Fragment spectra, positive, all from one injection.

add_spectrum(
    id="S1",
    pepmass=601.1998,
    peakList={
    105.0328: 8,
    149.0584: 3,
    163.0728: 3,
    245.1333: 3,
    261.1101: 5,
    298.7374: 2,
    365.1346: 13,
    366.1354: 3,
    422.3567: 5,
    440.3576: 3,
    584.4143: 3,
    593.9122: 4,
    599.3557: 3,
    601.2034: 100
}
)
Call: Tentative composition C32H34NaO10+. This ion alone may not settle the call. Estimated probability 0.60. Elutes at 384 s.
Assigned peaks: 105.0328: C7H5O+; 149.0584: C9H9O2+; 601.2034: C32H34NaO10+ precursor

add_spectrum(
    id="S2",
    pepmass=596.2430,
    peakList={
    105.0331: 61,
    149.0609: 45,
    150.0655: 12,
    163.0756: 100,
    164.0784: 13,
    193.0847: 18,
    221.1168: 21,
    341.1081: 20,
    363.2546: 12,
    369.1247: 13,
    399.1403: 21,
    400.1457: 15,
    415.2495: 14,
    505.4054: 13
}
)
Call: Tentative composition C32H38NO10+. This scan alone may not settle the call. Estimated probability 0.69. Elutes at 385 s.
Assigned peaks: 105.0331: C7H5O+; 163.0756: C10H11O2+; 193.0847: C11H13O3+; 221.1168: C13H17O3+; 399.1403: C22H23O7+

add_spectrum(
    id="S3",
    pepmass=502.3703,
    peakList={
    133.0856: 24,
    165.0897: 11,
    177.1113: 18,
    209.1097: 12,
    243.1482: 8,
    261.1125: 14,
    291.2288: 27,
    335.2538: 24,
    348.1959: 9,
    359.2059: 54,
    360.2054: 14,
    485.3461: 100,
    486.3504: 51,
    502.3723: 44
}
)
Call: Ion C27H52NO7+, likely [M+NH4]+ of C27H48O7; structure open. This scan alone may not settle the call. Estimated probability 0.85. Elutes at 387 s.
Possible structures for C27H48O7 [M+NH4]+ (probability): CCCCCCC(C)(C)c1ccc(OCCOCCOCCOCCOCCOCCO)cc1, p=13%; CCCCCCCCCc1ccc(OCCOCCOCCOCCOCCOCCO)cc1, p=3%; other, p=84%
Assigned peaks: 165.0897: C10H13O2+; 261.1125: C15H17O4+; 348.1959: C16H30NO7+; 359.2059: C18H31O7+; 485.3461: C27H49O7+ (NH3 lost); 502.3723: C27H52NO7+ precursor

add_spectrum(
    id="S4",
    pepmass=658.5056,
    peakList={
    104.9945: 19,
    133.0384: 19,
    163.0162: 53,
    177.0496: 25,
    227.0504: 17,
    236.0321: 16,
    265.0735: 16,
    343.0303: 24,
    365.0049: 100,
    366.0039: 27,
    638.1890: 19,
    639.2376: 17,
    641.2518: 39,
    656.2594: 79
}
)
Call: Tentative composition C33H72NO11+. This scan alone may not settle the call. Elutes at 388 s.

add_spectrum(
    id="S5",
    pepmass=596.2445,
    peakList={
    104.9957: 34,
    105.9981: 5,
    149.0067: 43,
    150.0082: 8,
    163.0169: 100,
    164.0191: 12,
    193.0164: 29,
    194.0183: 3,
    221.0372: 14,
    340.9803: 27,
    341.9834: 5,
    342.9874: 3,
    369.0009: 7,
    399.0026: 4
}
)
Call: Tentative composition C32H38NO10+. This scan alone may not settle the call. Estimated probability 0.89. Elutes at 389 s.
Assigned peaks: 149.0067: C4H5O6+

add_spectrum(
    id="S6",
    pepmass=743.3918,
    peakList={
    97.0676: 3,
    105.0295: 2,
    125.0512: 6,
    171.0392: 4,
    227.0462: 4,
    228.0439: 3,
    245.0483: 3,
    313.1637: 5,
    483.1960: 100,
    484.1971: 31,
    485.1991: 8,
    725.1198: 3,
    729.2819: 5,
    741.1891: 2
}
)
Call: Probably PI 25:1;O2, C34H63O15P, as [M+H]+. This scan alone may not settle the call. Estimated probability 0.73. Elutes at 389 s.
Assigned peaks: 171.0392: C4H12O5P+; 313.1637: C16H25O6+; 483.1960: C20H36O11P+

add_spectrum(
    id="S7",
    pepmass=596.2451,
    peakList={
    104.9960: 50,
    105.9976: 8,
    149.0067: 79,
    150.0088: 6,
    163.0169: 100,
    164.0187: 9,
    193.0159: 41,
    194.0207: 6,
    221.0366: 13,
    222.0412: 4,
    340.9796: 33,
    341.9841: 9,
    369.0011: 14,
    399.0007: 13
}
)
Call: Tentative composition C32H38NO10+. This scan alone may not settle the call. Estimated probability 0.84. Elutes at 390 s.
Assigned peaks: 149.0067: C4H5O6+

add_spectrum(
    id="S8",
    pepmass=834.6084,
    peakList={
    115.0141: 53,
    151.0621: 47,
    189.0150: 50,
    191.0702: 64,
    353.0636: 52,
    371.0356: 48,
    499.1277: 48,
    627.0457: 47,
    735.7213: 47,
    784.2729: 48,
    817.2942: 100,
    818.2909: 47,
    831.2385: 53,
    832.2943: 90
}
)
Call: Tentative composition C41H88NO15+. This scan alone may not settle the call. Elutes at 390 s.

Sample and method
Organism: Homo sapiens
Mass spectrometer: maXis
Study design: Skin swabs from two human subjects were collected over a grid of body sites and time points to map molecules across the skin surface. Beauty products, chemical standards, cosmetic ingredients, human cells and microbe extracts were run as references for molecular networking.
Sample: material: skin swab
Project: Topobiographical molecular analysis of human skin
Repository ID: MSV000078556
